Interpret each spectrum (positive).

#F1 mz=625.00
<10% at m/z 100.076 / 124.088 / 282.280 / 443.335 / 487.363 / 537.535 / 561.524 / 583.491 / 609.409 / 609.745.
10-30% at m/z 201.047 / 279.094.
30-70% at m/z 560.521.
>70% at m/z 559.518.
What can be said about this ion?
Reads as siloxane background ion. A better scan would help confirm this. (p = 0.93). Observed at 887 s.

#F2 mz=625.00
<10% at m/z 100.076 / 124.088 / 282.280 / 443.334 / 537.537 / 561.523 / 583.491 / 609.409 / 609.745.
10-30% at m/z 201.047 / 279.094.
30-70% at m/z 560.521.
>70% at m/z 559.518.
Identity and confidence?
Reads as siloxane background ion. A better scan would help confirm this. (p = 0.93). Observed at 887 s.

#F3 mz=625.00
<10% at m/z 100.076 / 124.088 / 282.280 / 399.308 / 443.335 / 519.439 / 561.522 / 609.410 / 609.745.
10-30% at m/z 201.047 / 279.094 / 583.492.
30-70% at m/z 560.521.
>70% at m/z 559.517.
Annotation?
Reads as siloxane background ion. A better scan would help confirm this. (p = 0.93). Observed at 888 s.

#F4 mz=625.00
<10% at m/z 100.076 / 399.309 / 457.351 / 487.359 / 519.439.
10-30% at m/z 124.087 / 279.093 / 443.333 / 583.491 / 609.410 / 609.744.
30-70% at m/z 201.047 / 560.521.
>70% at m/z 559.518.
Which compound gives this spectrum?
Reads as siloxane background ion. A better scan would help confirm this. (p = 0.93). Observed at 888 s.

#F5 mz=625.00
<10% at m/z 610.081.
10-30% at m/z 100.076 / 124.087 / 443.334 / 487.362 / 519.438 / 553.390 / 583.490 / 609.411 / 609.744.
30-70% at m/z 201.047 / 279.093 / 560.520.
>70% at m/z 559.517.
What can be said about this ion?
Reads as siloxane background ion. A better scan would help confirm this. (p = 0.93). Observed at 888 s.

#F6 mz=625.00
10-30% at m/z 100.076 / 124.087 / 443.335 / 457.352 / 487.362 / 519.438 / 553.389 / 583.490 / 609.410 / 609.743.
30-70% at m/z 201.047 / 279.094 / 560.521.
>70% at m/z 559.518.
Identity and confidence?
Reads as siloxane background ion. A better scan would help confirm this. (p = 0.93). Observed at 888 s.

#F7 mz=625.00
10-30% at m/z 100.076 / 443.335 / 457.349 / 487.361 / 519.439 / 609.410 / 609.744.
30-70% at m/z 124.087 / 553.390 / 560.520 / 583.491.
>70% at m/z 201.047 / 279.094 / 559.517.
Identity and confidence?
Reads as siloxane background ion. A better scan would help confirm this. (p = 0.93). Observed at 889 s.

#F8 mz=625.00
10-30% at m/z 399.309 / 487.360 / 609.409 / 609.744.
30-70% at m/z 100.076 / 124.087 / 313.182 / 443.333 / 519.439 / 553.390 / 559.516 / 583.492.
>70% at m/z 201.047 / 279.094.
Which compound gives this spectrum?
Reads as siloxane background ion. A better scan would help confirm this. (p = 0.93). Observed at 889 s.

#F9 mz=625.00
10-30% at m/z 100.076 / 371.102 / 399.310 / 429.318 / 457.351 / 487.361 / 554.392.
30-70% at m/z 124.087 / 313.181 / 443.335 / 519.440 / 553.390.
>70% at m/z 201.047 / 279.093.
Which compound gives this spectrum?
Reads as siloxane background ion. A better scan would help confirm this. (p = 0.93). Observed at 891 s.

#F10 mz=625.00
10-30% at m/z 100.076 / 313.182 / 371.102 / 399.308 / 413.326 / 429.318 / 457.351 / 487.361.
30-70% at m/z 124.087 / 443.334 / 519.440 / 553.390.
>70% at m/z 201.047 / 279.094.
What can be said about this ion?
Reads as siloxane background ion. A better scan would help confirm this. (p = 0.93). Observed at 891 s.

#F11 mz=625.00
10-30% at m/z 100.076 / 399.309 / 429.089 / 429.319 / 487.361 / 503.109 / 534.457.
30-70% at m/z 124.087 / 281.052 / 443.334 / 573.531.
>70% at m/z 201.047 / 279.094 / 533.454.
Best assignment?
Reads as siloxane background ion. A better scan would help confirm this. (p = 0.93). Observed at 914 s.

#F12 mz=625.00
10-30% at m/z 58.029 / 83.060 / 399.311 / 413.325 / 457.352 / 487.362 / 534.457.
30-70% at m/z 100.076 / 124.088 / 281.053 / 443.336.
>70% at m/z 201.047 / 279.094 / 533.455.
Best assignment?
Reads as siloxane background ion. A better scan would help confirm this. (p = 0.93). Observed at 915 s.

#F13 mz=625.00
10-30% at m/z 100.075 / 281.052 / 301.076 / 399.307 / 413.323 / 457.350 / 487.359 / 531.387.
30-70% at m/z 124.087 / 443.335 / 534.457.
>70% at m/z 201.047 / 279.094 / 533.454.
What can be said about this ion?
Reads as siloxane background ion. A better scan would help confirm this. (p = 0.93). Observed at 917 s.

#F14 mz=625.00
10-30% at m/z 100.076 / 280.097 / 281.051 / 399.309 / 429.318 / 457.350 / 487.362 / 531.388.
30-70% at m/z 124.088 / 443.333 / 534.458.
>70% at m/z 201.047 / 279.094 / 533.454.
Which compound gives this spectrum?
Reads as siloxane background ion. A better scan would help confirm this. (p = 0.93). Observed at 917 s.

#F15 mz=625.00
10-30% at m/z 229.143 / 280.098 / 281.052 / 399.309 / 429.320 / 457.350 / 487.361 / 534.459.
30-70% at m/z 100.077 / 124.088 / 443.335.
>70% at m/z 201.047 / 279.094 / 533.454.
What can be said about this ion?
Reads as siloxane background ion. A better scan would help confirm this. (p = 0.93). Observed at 917 s.

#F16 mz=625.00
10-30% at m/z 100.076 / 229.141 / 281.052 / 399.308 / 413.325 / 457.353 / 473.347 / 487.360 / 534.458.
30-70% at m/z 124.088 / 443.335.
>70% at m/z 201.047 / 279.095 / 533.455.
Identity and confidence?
Reads as siloxane background ion. A better scan would help confirm this. (p = 0.93). Observed at 917 s.

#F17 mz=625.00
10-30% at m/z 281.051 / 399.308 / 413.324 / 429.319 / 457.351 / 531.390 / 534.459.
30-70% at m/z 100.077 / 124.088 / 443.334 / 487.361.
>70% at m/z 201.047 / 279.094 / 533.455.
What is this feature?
Reads as siloxane background ion. A better scan would help confirm this. (p = 0.93). Observed at 918 s.

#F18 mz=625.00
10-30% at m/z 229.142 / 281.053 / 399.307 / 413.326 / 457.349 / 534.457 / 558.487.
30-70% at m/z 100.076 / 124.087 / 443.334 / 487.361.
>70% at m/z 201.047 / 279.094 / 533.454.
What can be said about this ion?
Reads as siloxane background ion. A better scan would help confirm this. (p = 0.93). Observed at 918 s.

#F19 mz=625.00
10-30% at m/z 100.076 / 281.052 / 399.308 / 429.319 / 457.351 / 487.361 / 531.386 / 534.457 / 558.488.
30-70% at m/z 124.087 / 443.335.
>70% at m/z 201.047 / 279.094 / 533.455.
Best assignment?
Reads as siloxane background ion. A better scan would help confirm this. (p = 0.93). Observed at 918 s.

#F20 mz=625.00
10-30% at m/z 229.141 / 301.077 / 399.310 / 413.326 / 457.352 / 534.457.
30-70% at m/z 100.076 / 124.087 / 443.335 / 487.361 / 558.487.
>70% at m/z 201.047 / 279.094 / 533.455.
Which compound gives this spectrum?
Reads as siloxane background ion. A better scan would help confirm this. (p = 0.93). Observed at 919 s.

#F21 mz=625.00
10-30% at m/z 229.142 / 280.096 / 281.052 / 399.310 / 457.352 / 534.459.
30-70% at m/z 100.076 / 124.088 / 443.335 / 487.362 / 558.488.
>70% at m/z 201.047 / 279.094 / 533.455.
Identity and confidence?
Reads as siloxane background ion. A better scan would help confirm this. (p = 0.93). Observed at 919 s.

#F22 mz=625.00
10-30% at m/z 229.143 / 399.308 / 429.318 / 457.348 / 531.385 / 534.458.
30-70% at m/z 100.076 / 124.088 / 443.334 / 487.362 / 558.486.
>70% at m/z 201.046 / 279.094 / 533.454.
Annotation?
Reads as siloxane background ion. A better scan would help confirm this. (p = 0.93). Observed at 919 s.

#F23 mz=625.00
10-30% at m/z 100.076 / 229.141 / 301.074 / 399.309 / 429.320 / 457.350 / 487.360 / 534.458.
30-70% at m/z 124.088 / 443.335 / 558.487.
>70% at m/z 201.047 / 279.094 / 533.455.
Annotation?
Reads as siloxane background ion. A better scan would help confirm this. (p = 0.93). Observed at 919 s.

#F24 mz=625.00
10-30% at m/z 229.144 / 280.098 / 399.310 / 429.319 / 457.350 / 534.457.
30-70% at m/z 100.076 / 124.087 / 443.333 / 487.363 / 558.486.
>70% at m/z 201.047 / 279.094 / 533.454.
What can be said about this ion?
Reads as siloxane background ion. A better scan would help confirm this. (p = 0.93). Observed at 920 s.

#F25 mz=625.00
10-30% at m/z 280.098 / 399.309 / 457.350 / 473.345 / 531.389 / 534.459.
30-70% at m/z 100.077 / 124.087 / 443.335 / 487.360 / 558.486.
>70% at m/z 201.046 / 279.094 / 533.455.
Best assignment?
Reads as siloxane background ion. A better scan would help confirm this. (p = 0.93). Observed at 920 s.

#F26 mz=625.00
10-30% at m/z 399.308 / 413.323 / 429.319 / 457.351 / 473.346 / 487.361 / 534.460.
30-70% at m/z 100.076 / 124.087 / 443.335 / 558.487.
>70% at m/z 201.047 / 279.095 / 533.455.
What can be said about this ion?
Reads as siloxane background ion. A better scan would help confirm this. (p = 0.93). Observed at 920 s.

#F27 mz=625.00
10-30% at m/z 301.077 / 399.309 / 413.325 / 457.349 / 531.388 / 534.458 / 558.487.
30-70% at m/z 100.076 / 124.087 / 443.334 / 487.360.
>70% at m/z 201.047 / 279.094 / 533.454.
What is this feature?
Reads as siloxane background ion. A better scan would help confirm this. (p = 0.93). Observed at 920 s.

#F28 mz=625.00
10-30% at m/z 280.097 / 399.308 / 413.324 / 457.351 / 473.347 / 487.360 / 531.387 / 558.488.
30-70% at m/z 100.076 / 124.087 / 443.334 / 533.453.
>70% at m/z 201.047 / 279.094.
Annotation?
Reads as siloxane background ion. A better scan would help confirm this. (p = 0.93). Observed at 921 s.

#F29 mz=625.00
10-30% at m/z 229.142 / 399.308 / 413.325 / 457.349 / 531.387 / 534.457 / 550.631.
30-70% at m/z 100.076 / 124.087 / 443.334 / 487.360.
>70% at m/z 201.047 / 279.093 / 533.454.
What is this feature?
Reads as siloxane background ion. A better scan would help confirm this. (p = 0.93). Observed at 921 s.

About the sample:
Source given for the study: cover crops
This injection: method: UPLC T3 column, positive mode, Q-TOF DIA; material: root exudate; setting: hydroponic
Data set: CoverCrop RootExudates LCMS/MS DIA
